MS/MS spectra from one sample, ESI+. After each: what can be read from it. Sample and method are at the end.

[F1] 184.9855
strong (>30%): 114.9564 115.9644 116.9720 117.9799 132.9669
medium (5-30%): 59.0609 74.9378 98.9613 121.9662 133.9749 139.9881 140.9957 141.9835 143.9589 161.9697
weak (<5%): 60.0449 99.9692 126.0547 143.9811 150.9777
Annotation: Reads as inorganic or metal-containing ion. tR 5.5 min.

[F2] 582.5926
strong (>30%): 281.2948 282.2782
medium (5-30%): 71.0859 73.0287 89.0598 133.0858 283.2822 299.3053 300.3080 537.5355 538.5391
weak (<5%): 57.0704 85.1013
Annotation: Ion C36H76N3O2+, likely [M+NH4]+ of C36H72N2O2; structure open. tR 5.5 min.
Candidates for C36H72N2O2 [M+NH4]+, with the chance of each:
- N-[2-(hexadecanoylamino)ethyl]octadecanamide, CCCCCCCCCCCCCCCCCC(=O)NCCNC(=O)CCCCCCCCCCCCCCC: 0.62
- not listed: 0.38
Assigned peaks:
- m/z 537.5355 C34H69N2O2+ (C2H7N lost)
- m/z 299.3053 C18H39N2O+
- m/z 282.2782 C18H36NO+
- m/z 281.2948 C18H37N2+
- m/z 73.0287 C3H5O2+
- m/z 71.0859 C5H11+
- m/z 57.0704 C4H9+

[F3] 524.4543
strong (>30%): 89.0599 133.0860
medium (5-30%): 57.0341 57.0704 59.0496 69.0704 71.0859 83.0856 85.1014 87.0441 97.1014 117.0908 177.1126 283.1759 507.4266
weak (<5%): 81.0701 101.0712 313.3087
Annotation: [M+NH4]+ of C28H58O7; a weak lead is CCCCCCCCCCCCCCCCOCCOCCOCCOCCOCCOCCO or something close to it. Likely class: Organooxygen compounds. tR 5.5 min.
Candidates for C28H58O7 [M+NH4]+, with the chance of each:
- CCCCCCCCCCCCCCCCOCCOCCOCCOCCOCCOCCO: 0.64
- not listed: 0.36
Assigned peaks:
- m/z 507.4266 C28H59O7+ (NH3 lost)
- m/z 283.1759 C12H27O7+
- m/z 117.0908 C6H13O2+
- m/z 97.1014 C7H13+
- m/z 87.0441 C4H7O2+
- m/z 85.1014 C6H13+
- m/z 83.0856 C6H11+
- m/z 71.0859 C5H11+
- m/z 69.0704 C5H9+
- m/z 59.0496 C3H7O+
- m/z 57.0704 C4H9+
- m/z 57.0341 C3H5O+

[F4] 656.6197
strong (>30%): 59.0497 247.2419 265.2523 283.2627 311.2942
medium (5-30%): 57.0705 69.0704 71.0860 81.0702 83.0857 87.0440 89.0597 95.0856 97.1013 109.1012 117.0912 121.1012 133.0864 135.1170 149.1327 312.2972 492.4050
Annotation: Ion formula probably C40H82NO5+. A better scan would help confirm this. tR 5.5 min.
Assigned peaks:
- m/z 311.2942 C20H39O2+
- m/z 283.2627 C18H35O2+
- m/z 265.2523 C18H33O+
- m/z 247.2419 C18H31+
- m/z 149.1327 C11H17+
- m/z 135.1170 C10H15+
- m/z 121.1012 C9H13+
- m/z 117.0912 C6H13O2+
- m/z 109.1012 C8H13+
- m/z 97.1013 C7H13+
- m/z 95.0856 C7H11+
- m/z 87.0440 C4H7O2+
- m/z 83.0857 C6H11+
- m/z 81.0702 C6H9+
- m/z 71.0860 C5H11+
- m/z 69.0704 C5H9+
- m/z 59.0497 C3H7O+
- m/z 57.0705 C4H9+

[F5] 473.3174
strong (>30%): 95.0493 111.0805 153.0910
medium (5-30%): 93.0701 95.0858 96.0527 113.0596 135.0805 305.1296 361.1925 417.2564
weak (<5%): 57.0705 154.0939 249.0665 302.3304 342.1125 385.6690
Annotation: Composition C29H46O3P+; not identified further. A better scan would help confirm this. tR 5.7 min.

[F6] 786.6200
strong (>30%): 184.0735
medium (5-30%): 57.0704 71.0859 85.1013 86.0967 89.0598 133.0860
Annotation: Fragments with one fitting formula: 89.0598 C4H9O2+, 86.0967 C5H12N+, 85.1013 C6H13+, 71.0859 C5H11+, 57.0704 C4H9+. tR 5.5 min.

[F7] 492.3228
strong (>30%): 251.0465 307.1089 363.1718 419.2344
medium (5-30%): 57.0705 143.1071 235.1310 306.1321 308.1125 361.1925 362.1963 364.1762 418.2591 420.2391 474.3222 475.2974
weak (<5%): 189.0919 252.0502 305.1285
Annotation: [M+NH4]+ of C28H43O4P; best candidate, uncertain: bis(2,4-ditert-butylphenyl) hydrogen phosphate, CC(C)(C)c1ccc(OP(=O)(O)Oc2ccc(C(C)(C)C)cc2C(C)(C)C)c(C(C)(C)C)c1. Likely class: Organic phosphoric acids and derivatives. tR 5.7 min.
Candidates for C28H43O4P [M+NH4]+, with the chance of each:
- bis(2,4-ditert-butylphenyl) hydrogen phosphate, CC(C)(C)c1ccc(OP(=O)(O)Oc2ccc(C(C)(C)C)cc2C(C)(C)C)c(C(C)(C)C)c1: 0.62
- bis(2,6-ditert-butylphenyl) hydrogen phosphate, CC(C)(C)c1cccc(C(C)(C)C)c1OP(=O)(O)Oc1c(C(C)(C)C)cccc1C(C)(C)C: 0.04
- bis(3,5-ditert-butylphenyl) hydrogen phosphate, CC(C)(C)c1cc(OP(=O)(O)Oc2cc(C(C)(C)C)cc(C(C)(C)C)c2)cc(C(C)(C)C)c1: 0.03
- not listed: 0.31
Assigned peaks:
- m/z 475.2974 C28H44O4P+ (NH3 lost)
- m/z 419.2344 C24H36O4P+ (C4H11N lost)
- m/z 363.1718 C20H28O4P+
- m/z 361.1925 C21H30O3P+
- m/z 307.1089 C16H20O4P+
- m/z 305.1285 C17H22O3P+
- m/z 251.0465 C12H12O4P+
- m/z 57.0705 C4H9+

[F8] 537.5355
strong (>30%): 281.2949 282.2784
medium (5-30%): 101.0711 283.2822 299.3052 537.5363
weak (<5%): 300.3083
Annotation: [M+H]+ of C34H68N2O2; a weak lead is N-[2-(hexadecanoylamino)ethyl]hexadecanamide, CCCCCCCCCCCCCCCC(=O)NCCNC(=O)CCCCCCCCCCCCCCC or something close to it. Likely class: Fatty Acyls. tR 5.6 min.
Candidates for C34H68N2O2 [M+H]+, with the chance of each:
- N-[2-(hexadecanoylamino)ethyl]hexadecanamide, CCCCCCCCCCCCCCCC(=O)NCCNC(=O)CCCCCCCCCCCCCCC: 0.68
- not listed: 0.32
Assigned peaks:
- m/z 537.5363 C34H69N2O2+ precursor
- m/z 299.3052 C18H39N2O+
- m/z 282.2784 C18H36NO+
- m/z 281.2949 C18H37N2+
- m/z 101.0711 C4H9N2O+

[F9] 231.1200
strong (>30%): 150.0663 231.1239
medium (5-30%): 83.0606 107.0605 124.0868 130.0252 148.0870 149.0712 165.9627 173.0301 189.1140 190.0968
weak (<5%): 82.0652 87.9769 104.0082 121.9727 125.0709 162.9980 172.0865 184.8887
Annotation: Fragments with one fitting formula: 83.0606 C4H7N2+, 82.0652 C5H8N+. tR 5.5 min.

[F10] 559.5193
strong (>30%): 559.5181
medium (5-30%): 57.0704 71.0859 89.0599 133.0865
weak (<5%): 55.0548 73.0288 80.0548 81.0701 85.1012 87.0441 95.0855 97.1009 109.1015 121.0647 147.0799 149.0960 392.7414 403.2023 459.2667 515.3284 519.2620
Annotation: [M+Na]+ of C34H68N2O2; a weak lead is N-[2-(hexadecanoylamino)ethyl]hexadecanamide, CCCCCCCCCCCCCCCC(=O)NCCNC(=O)CCCCCCCCCCCCCCC or something close to it. This ion alone may not settle the call. tR 5.6 min.
Assigned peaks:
- m/z 559.5181 C34H68N2NaO2+ precursor
- m/z 149.0960 C10H13O+
- m/z 147.0799 C10H11O+
- m/z 121.0647 C8H9O+
- m/z 109.1015 C8H13+
- m/z 97.1009 C7H13+
- m/z 95.0855 C7H11+
- m/z 87.0441 C4H7O2+
- m/z 85.1012 C6H13+
- m/z 81.0701 C6H9+
- m/z 73.0288 C3H5O2+
- m/z 71.0859 C5H11+
- m/z 57.0704 C4H9+
- m/z 55.0548 C4H7+

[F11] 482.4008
strong (>30%): 437.3419
medium (5-30%): 57.0704 71.0859 89.0599 133.0860 283.1754 438.3463
weak (<5%): 73.0286 85.1016
Annotation: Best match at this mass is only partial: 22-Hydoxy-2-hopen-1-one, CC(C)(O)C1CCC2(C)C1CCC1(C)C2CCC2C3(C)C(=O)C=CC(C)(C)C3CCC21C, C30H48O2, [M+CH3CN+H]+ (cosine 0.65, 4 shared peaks). Precursor loses C2H7N to 437.3419. Fragments with one fitting formula: 89.0599 C4H9O2+, 71.0859 C5H11+, 57.0704 C4H9+. tR 5.6 min.

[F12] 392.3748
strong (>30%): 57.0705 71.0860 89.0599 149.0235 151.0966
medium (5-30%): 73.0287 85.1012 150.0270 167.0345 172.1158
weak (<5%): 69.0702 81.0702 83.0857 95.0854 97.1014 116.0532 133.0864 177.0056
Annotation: Composition C22H50NO4+; not identified further. tR 5.6 min.
Assigned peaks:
- m/z 151.0966 C6H15O4+
- m/z 85.1012 C6H13+
- m/z 83.0857 C6H11+
- m/z 73.0287 C3H5O2+
- m/z 71.0860 C5H11+
- m/z 57.0705 C4H9+

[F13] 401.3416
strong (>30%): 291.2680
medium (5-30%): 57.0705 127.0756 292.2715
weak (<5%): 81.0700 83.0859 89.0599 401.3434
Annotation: Ion formula probably C27H45O2+. tR 5.6 min.
Assigned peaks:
- m/z 401.3434 C27H45O2+ precursor
- m/z 291.2680 C20H35O+
- m/z 127.0756 C7H11O2+
- m/z 83.0859 C6H11+
- m/z 81.0700 C6H9+
- m/z 57.0705 C4H9+

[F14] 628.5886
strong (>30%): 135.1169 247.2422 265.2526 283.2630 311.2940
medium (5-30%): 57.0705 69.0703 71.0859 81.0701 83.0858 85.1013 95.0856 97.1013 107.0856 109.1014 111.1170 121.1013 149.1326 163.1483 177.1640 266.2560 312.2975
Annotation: Ion C38H78NO5+, likely [M+NH4]+ of C38H74O5; structure open. tR 5.6 min.
Candidates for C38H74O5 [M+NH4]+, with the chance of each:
- (18-ethoxy-18-oxooctadecan-7-yl) 12-hydroxyoctadecanoate, CCCCCCC(O)CCCCCCCCCCC(=O)OC(CCCCCC)CCCCCCCCCCC(=O)OCC: 0.11
- not listed: 0.89
Assigned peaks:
- m/z 311.2940 C20H39O2+
- m/z 283.2630 C18H35O2+
- m/z 265.2526 C18H33O+
- m/z 247.2422 C18H31+
- m/z 177.1640 C13H21+
- m/z 163.1483 C12H19+
- m/z 149.1326 C11H17+
- m/z 135.1169 C10H15+
- m/z 121.1013 C9H13+
- m/z 111.1170 C8H15+
- m/z 109.1014 C8H13+
- m/z 107.0856 C8H11+
- m/z 97.1013 C7H13+
- m/z 95.0856 C7H11+
- m/z 85.1013 C6H13+
- m/z 83.0858 C6H11+
- m/z 81.0701 C6H9+
- m/z 71.0859 C5H11+
- m/z 69.0703 C5H9+
- m/z 57.0705 C4H9+

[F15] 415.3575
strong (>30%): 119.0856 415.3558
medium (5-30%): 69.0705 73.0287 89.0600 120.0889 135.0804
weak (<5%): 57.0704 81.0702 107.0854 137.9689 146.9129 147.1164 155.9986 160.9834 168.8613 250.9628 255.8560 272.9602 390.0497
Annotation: Ion formula probably C28H47O2+. tR 5.8 min.
Assigned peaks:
- m/z 415.3558 C28H47O2+ precursor
- m/z 135.0804 C9H11O+
- m/z 119.0856 C9H11+
- m/z 107.0854 C8H11+
- m/z 81.0702 C6H9+
- m/z 73.0287 C3H5O2+
- m/z 69.0705 C5H9+

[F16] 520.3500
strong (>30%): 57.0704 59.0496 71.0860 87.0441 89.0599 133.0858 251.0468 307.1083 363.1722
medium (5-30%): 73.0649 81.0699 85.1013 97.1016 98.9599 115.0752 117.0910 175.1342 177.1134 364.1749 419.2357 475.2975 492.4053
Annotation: Ion C30H51NO4P+, likely [M+NH4]+ of C30H47O4P; structure open. tR 5.5 min.
Candidates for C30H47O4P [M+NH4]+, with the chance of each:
- bis(2,4-ditert-butylphenyl) ethyl phosphate, CCOP(=O)(Oc1ccc(C(C)(C)C)cc1C(C)(C)C)Oc1ccc(C(C)(C)C)cc1C(C)(C)C: 0.45
- not listed: 0.55
Assigned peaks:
- m/z 475.2975 C28H44O4P+ (C2H7N lost)
- m/z 419.2357 C24H36O4P+
- m/z 363.1722 C20H28O4P+
- m/z 307.1083 C16H20O4P+
- m/z 251.0468 C12H12O4P+
- m/z 97.1016 C7H13+
- m/z 85.1013 C6H13+
- m/z 81.0699 C6H9+
- m/z 73.0649 C4H9O+
- m/z 71.0860 C5H11+
- m/z 59.0496 C3H7O+
- m/z 57.0704 C4H9+

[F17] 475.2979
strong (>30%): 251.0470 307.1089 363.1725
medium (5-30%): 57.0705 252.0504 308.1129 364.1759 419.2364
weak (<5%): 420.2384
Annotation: Ion C28H44O4P+, likely [M+H]+ of C28H43O4P; structure open. Likely class: Organic phosphoric acids and derivatives. tR 5.5 min.
Candidates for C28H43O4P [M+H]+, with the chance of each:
- bis(2,4-ditert-butylphenyl) hydrogen phosphate, CC(C)(C)c1ccc(OP(=O)(O)Oc2ccc(C(C)(C)C)cc2C(C)(C)C)c(C(C)(C)C)c1: 0.30
- bis(2,6-ditert-butylphenyl) hydrogen phosphate, CC(C)(C)c1cccc(C(C)(C)C)c1OP(=O)(O)Oc1c(C(C)(C)C)cccc1C(C)(C)C: 0.07
- CC(C)(C)CC(C)(C)c1ccc(OP(=O)(O)Oc2ccc(C(C)(C)CC(C)(C)C)cc2)cc1: 0.04
- bis(3,5-ditert-butylphenyl) hydrogen phosphate, CC(C)(C)c1cc(OP(=O)(O)Oc2cc(C(C)(C)C)cc(C(C)(C)C)c2)cc(C(C)(C)C)c1: 0.03
- not listed: 0.56
Assigned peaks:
- m/z 419.2364 C24H36O4P+ (C4H8 lost)
- m/z 363.1725 C20H28O4P+
- m/z 307.1089 C16H20O4P+
- m/z 251.0470 C12H12O4P+
- m/z 57.0705 C4H9+

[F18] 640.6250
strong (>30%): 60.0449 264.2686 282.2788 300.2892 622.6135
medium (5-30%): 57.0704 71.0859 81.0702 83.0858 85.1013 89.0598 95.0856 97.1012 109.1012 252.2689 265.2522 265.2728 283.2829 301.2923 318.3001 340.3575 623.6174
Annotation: A weak lead: Cer 40:0;O3, C40H81NO4, [M+H]+. tR 5.8 min.
Assigned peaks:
- m/z 622.6135 C40H80NO3+ (H2O lost)
- m/z 340.3575 C22H46NO+
- m/z 318.3001 C18H40NO3+
- m/z 300.2892 C18H38NO2+
- m/z 282.2788 C18H36NO+
- m/z 265.2522 C18H33O+
- m/z 264.2686 C18H34N+
- m/z 252.2689 C17H34N+
- m/z 109.1012 C8H13+
- m/z 97.1012 C7H13+
- m/z 95.0856 C7H11+
- m/z 85.1013 C6H13+
- m/z 83.0858 C6H11+
- m/z 81.0702 C6H9+
- m/z 71.0859 C5H11+
- m/z 60.0449 C2H6NO+
- m/z 57.0704 C4H9+

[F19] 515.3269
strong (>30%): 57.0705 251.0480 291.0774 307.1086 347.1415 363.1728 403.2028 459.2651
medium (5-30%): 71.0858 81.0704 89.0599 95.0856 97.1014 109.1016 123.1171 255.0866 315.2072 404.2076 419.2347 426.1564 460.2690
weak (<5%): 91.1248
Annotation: Ion C31H48O4P+, likely [M+H]+ of C31H47O4P; structure open. tR 5.6 min.
Candidates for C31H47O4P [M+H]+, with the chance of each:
- C=C(C)OP(=O)(Oc1ccc(C(C)(C)C)cc1C(C)(C)C)Oc1ccc(C(C)(C)C)cc1C(C)(C)C (in silico): 0.15
- CC=COP(=O)(Oc1ccc(C(C)(C)C)cc1C(C)(C)C)Oc1ccc(C(C)(C)C)cc1C(C)(C)C (in silico): 0.03
- not listed: 0.82
Assigned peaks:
- m/z 459.2651 C27H40O4P+ (C4H8 lost)
- m/z 419.2347 C24H36O4P+ (C7H12 lost)
- m/z 403.2028 C23H32O4P+
- m/z 363.1728 C20H28O4P+
- m/z 347.1415 C19H24O4P+
- m/z 315.2072 C17H32O3P+
- m/z 307.1086 C16H20O4P+
- m/z 291.0774 C15H16O4P+
- m/z 123.1171 C9H15+
- m/z 109.1016 C8H13+
- m/z 97.1014 C7H13+
- m/z 95.0856 C7H11+
- m/z 81.0704 C6H9+
- m/z 71.0858 C5H11+
- m/z 57.0705 C4H9+

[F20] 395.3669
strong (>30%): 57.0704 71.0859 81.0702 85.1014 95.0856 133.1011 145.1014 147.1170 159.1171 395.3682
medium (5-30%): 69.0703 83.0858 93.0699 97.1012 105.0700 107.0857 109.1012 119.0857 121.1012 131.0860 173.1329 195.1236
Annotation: Ion C29H47+, likely [M+H-2H2O]+ of C29H50O2; structure open. Likely class: Steroids and steroid derivatives. tR 5.8 min.
Assigned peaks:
- m/z 395.3682 C29H47+ precursor
- m/z 173.1329 C13H17+
- m/z 159.1171 C12H15+
- m/z 147.1170 C11H15+
- m/z 145.1014 C11H13+
- m/z 133.1011 C10H13+
- m/z 131.0860 C10H11+
- m/z 121.1012 C9H13+
- m/z 119.0857 C9H11+
- m/z 109.1012 C8H13+
- m/z 107.0857 C8H11+
- m/z 105.0700 C8H9+
- m/z 97.1012 C7H13+
- m/z 95.0856 C7H11+
- m/z 93.0699 C7H9+
- m/z 85.1014 C6H13+
- m/z 83.0858 C6H11+
- m/z 81.0702 C6H9+
- m/z 71.0859 C5H11+
- m/z 69.0703 C5H9+
- m/z 57.0704 C4H9+

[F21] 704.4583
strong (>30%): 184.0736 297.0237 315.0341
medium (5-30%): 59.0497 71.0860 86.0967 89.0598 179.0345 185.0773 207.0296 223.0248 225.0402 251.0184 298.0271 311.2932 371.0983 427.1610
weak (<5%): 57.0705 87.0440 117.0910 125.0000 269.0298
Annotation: Fragments with one fitting formula: 89.0598 C4H9O2+, 86.0967 C5H12N+, 71.0860 C5H11+, 59.0497 C3H7O+. tR 5.6 min.

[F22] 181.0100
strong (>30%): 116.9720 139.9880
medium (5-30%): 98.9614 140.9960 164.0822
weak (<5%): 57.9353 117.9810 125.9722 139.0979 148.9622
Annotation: Reads as inorganic or metal-containing ion. A better scan would help confirm this. tR 5.8 min.

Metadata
Source: Homo sapiens
MS platform: Q Exactive
Sample metadata: material: feces; extract: ethanol-water (9:1); time: day 5; method: C18 reverse phase, positive ESI, Q Exactive
